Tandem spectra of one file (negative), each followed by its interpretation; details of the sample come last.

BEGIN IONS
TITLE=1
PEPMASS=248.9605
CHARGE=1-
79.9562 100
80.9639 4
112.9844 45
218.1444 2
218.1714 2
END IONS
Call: Likely inorganic or metal-containing ion. Estimated probability 0.80. The spectrum may be mixed. Retention 484 s. Collision energy 40.

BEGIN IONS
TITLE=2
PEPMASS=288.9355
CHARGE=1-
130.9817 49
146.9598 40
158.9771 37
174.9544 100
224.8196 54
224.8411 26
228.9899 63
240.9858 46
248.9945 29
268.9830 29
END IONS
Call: Likely inorganic or metal-containing ion. Estimated probability 0.65. The spectrum may be mixed. Retention 485 s. Collision energy 40.

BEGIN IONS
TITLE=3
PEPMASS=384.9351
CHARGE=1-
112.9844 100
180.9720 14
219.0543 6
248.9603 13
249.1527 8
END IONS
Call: Likely salt cluster ion: C6O6F9Na2-. Estimated probability 0.96. Retention 485 s. Collision energy 40.

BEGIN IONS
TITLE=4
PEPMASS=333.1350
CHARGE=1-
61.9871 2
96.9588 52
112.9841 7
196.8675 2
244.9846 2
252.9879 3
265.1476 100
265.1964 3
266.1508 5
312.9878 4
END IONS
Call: Likely Dodecyl sulfate, CCCCCCCCCCCCOS(=O)(=O)O or a close isomer (C12H26O4S, [M-H+HCOONa]-). Likely class: Organic sulfuric acids and derivatives. Another ion of the same compound would help confirm this. Estimated probability 0.85. Retention 485 s. Collision energy 40.
Peak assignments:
- m/z 96.9588 HO4S-
- m/z 112.9841 C2H2NaO4-
- m/z 265.1476 C12H25O4S-

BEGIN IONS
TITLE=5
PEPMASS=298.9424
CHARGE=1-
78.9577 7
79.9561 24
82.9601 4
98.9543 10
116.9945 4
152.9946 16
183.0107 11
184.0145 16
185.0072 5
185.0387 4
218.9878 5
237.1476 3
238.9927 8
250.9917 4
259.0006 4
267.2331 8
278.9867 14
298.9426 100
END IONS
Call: Likely inorganic or metal-containing ion. Estimated probability 0.80. The spectrum may be mixed. Retention 485 s. Collision energy 40.

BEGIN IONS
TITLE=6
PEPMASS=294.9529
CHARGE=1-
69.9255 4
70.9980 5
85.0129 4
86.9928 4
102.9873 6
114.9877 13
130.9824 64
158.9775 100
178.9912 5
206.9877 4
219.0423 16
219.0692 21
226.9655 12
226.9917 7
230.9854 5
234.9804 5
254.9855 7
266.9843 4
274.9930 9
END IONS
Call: Likely inorganic or metal-containing ion. Estimated probability 0.80. Retention 486 s. Collision energy 40.

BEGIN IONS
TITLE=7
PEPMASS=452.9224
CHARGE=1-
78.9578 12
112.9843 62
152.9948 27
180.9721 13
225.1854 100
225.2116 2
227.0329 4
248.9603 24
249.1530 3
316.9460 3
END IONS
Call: Likely salt cluster ion: C7H7O14Na6-. Estimated probability 0.90. The spectrum may be mixed. Retention 486 s. Collision energy 40.

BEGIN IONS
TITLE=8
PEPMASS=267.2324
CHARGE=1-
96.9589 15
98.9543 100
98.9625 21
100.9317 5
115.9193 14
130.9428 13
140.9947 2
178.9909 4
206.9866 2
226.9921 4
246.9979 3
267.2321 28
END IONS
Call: Composition C17H31O2-; not identified further. A better scan would help confirm this. The spectrum may be mixed. Retention 487 s. Collision energy 40.

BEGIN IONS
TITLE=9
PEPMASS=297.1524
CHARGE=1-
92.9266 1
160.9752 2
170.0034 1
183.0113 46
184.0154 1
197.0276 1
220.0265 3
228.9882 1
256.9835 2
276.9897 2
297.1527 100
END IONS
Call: Composition C16H25O3S-; not identified further. Likely class: Benzene and substituted derivatives. A better scan would help confirm this. Estimated probability 0.98. Retention 487 s. Collision energy 40.
Peak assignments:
- m/z 183.0113 C8H7O3S-
- m/z 297.1527 C16H25O3S- precursor

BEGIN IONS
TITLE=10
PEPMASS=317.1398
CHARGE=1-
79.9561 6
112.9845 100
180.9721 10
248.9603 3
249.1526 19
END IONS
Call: [M-H+HCOONa]- of C12H26O3S; a weak lead is 1-dodecanesulfonic acid, CCCCCCCCCCCCS(=O)(=O)O or something close to it. Likely class: Organic sulfonic acids and derivatives. Another ion of the same compound would help confirm this. Estimated probability 0.68. The spectrum may be mixed. Retention 487 s. Collision energy 40.
Peak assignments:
- m/z 112.9845 C2H2NaO4-
- m/z 249.1526 C12H25O3S-

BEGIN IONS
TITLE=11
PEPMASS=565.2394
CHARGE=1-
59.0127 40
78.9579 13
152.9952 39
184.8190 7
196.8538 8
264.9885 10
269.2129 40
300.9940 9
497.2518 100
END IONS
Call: Best ion formula, uncertain: C23H43NaO12P-. Another ion of the same compound would help confirm this. Estimated probability 0.63. Retention 487 s. Collision energy 40.
Peak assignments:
- m/z 59.0127 C2H3O2-
- m/z 78.9579 O3P-
- m/z 269.2129 C16H29O3-

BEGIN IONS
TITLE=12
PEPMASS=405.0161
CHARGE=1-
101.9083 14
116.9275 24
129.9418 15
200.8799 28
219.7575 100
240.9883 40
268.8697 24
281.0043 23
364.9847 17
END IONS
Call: Likely inorganic or metal-containing ion. Estimated probability 0.65. The spectrum may be mixed. Retention 487 s. Collision energy 40.

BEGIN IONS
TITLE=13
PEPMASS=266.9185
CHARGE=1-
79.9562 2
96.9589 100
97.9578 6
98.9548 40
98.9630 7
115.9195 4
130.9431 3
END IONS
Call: Likely inorganic or metal-containing ion. Estimated probability 0.80. The spectrum may be mixed. Retention 488 s. Collision energy 40.

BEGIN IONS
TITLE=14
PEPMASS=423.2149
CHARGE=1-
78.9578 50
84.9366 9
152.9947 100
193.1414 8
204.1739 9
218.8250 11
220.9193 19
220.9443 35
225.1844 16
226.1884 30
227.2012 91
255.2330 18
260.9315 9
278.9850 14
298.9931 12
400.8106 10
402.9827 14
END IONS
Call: Best ion formula, uncertain: C19H36O8P-. Estimated probability 0.69. The spectrum may be mixed. Retention 489 s. Collision energy 40.
Peak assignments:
- m/z 78.9578 O3P-
- m/z 152.9947 C3H6O5P-
- m/z 225.1844 C14H25O2-
- m/z 227.2012 C14H27O2-
- m/z 255.2330 C16H31O2-

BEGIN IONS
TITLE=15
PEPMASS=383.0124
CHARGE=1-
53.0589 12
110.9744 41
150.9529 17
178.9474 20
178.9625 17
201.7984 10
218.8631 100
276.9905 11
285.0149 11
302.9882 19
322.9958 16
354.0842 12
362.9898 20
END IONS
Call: Likely inorganic or metal-containing ion. A better scan would help confirm this. Estimated probability 0.78. The spectrum may be mixed. Retention 490 s. Collision energy 40.

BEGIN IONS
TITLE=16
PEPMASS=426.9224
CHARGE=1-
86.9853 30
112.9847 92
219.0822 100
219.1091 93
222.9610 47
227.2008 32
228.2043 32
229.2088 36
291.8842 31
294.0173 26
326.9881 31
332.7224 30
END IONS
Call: Likely inorganic or metal-containing ion. A better scan would help confirm this. Estimated probability 0.78. The spectrum may be mixed. Retention 490 s. Collision energy 40.

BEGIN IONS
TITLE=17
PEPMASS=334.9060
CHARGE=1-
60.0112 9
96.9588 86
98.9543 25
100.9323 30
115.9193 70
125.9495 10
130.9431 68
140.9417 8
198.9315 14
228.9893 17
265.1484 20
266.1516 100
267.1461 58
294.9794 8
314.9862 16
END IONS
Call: Likely inorganic or metal-containing ion. A better scan would help confirm this. Estimated probability 0.78. The spectrum may be mixed. Retention 490 s. Collision energy 40.

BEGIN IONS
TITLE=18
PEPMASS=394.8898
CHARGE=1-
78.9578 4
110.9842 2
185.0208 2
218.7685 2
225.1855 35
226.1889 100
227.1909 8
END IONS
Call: Likely inorganic or metal-containing ion. A better scan would help confirm this. Estimated probability 0.78. The spectrum may be mixed. Retention 491 s. Collision energy 40.

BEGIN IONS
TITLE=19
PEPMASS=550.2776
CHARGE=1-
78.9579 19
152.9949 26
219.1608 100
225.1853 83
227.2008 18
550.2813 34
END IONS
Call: Best ion formula, uncertain: C25H45NO10P-. Likely class: Glycerophospholipids. A better scan would help confirm this. Estimated probability 0.70. Retention 491 s. Collision energy 40.
Peak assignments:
- m/z 78.9579 O3P-
- m/z 152.9949 C3H6O5P-
- m/z 219.1608 C11H23O4-
- m/z 225.1853 C14H25O2-
- m/z 227.2008 C14H27O2-
- m/z 550.2813 C25H45NO10P- precursor

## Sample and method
Organism or sample type: Edwardsiella tarda
Acquired on: Agilent 6470A
Medium: M9 minimal medium
Treatment: exogenous L-arginine
Material: Bacterial cells
Time: 5 h
Strain: ATCC 15947
This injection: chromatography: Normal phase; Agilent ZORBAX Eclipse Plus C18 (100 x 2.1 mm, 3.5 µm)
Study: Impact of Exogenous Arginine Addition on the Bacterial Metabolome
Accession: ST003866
